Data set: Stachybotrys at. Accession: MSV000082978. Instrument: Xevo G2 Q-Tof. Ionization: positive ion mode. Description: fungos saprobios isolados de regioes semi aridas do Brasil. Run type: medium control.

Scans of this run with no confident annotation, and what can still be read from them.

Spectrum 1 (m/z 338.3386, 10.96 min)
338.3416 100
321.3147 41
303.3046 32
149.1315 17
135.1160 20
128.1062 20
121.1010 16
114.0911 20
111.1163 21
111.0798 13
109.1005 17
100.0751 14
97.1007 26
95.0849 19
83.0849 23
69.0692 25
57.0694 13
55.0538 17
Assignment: Small ions: 135.1160 C10H15+, 121.1010 C9H13+, 111.1163 C8H15+, 109.1005 C8H13+, 97.1007 C7H13+, 95.0849 C7H11+, 83.0849 C6H11+, 69.0692 C5H9+, 57.0694 C4H9+, 55.0538 C4H7+.

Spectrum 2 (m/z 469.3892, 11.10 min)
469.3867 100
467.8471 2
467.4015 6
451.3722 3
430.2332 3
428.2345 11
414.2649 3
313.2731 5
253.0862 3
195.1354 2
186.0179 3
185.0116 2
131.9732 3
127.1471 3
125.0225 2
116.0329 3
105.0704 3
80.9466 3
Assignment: Neutral losses: H2O to 451.3722. Small ions: 127.1471 C9H19+, 116.0329 C4H6NO3+, 105.0704 C8H9+.

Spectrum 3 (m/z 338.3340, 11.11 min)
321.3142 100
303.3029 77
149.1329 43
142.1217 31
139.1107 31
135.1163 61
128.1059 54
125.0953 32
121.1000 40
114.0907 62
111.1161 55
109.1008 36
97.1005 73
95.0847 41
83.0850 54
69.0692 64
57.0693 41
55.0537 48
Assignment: Small ions: 135.1163 C10H15+, 121.1000 C9H13+, 111.1161 C8H15+, 109.1008 C8H13+, 97.1005 C7H13+, 95.0847 C7H11+, 83.0850 C6H11+, 69.0692 C5H9+, 57.0693 C4H9+, 55.0537 C4H7+.

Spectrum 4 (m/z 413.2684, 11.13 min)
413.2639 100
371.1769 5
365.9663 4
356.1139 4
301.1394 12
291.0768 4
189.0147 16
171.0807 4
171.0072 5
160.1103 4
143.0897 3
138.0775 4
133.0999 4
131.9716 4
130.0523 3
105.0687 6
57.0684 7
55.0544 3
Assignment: Small ions: 55.0544 C4H7+.

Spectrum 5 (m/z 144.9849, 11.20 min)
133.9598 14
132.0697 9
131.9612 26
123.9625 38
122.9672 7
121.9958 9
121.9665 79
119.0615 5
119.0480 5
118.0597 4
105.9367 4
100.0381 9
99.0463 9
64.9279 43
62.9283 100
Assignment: Likely inorganic or metal-containing ion. (p = 0.80)

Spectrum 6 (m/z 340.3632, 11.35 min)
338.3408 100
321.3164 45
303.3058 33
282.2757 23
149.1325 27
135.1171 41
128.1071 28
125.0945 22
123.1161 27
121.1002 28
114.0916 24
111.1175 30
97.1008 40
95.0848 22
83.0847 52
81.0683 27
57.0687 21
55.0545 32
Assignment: Small ions: 135.1171 C10H15+, 128.1071 C7H14NO+, 123.1161 C9H15+, 121.1002 C9H13+, 114.0916 C6H12NO+, 97.1008 C7H13+, 95.0848 C7H11+, 83.0847 C6H11+, 57.0687 C4H9+, 55.0545 C4H7+.

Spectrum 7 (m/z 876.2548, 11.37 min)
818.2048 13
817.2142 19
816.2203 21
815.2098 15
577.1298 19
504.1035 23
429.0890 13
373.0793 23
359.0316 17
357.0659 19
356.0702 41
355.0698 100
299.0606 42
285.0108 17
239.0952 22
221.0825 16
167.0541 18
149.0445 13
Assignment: Likely siloxane background ion. (p = 0.95)

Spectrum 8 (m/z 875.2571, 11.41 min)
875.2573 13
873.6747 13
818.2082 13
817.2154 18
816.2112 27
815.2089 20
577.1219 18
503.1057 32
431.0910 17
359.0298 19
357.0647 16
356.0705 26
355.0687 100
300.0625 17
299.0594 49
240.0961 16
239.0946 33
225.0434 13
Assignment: Likely siloxane background ion. (p = 0.95)

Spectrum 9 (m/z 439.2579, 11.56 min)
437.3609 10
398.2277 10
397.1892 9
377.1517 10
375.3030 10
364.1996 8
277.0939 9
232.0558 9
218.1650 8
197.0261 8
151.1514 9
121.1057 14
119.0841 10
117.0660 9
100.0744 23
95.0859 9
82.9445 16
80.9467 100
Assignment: Small ions: 95.0859 C7H11+.

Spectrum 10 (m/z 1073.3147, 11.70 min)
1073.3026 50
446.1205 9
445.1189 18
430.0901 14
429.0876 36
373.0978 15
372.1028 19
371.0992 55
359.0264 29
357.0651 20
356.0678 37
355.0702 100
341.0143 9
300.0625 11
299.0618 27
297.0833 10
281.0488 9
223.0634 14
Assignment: Likely siloxane background ion. (p = 0.95)

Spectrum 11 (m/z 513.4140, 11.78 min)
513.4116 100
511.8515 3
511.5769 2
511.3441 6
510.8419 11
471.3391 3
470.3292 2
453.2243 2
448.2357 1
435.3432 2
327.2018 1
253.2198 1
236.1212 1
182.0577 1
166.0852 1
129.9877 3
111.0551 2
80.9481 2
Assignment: Small ions: 111.0551 C5H7N2O+.

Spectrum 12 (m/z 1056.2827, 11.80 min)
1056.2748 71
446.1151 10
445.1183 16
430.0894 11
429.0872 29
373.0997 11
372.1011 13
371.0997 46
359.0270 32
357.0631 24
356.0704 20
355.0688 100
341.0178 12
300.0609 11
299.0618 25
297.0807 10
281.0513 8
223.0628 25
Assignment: Likely siloxane background ion. (p = 0.95)

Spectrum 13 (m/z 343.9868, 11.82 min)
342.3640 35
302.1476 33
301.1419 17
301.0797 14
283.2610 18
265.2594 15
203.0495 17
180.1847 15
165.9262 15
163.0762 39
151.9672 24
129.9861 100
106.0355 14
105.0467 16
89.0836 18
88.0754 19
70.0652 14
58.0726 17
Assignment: Small ions: 88.0754 C4H10NO+, 70.0652 C4H8N+.

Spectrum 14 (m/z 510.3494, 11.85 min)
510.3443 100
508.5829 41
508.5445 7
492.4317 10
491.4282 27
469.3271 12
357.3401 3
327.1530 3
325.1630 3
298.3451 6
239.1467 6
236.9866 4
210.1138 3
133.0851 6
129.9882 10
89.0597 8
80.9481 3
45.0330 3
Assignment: Small ions: 89.0597 C4H9O2+, 45.0330 C2H5O+. Possible markers: 89.0597 (polyethylene glycol unit).

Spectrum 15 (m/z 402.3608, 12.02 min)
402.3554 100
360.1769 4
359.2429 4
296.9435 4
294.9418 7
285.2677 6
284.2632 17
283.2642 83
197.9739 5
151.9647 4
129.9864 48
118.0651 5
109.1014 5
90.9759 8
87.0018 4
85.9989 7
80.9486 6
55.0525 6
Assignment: Ion formula probably C23H48NO4+.

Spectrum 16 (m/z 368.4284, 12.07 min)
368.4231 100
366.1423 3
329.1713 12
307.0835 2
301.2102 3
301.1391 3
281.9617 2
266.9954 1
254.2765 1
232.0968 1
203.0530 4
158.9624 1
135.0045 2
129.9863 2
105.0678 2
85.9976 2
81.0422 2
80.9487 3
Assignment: Ion formula probably C25H54N+.

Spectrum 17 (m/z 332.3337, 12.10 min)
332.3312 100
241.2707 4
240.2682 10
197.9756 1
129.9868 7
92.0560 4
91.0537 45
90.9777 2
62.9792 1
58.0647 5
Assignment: [M]+ of C23H42N; probably Benzyl-dimethyl-tetradecylammonium, CCCCCCCCCCCCCC[N+](C)(C)Cc1ccccc1 or a near isomer. Likely class: Benzene and substituted derivatives. A better scan would help confirm this. (p = 0.87).
Fragment ions: 58.0647 C3H8N+; 91.0537 C7H7+; 240.2682 C16H34N+ (C7H8 lost); 332.3312 C23H42N+ precursor
Ranked candidates for C23H42N [M]+: Benzyl-dimethyl-tetradecylammonium, CCCCCCCCCCCCCC[N+](C)(C)Cc1ccccc1 (87%); none of these (13%)
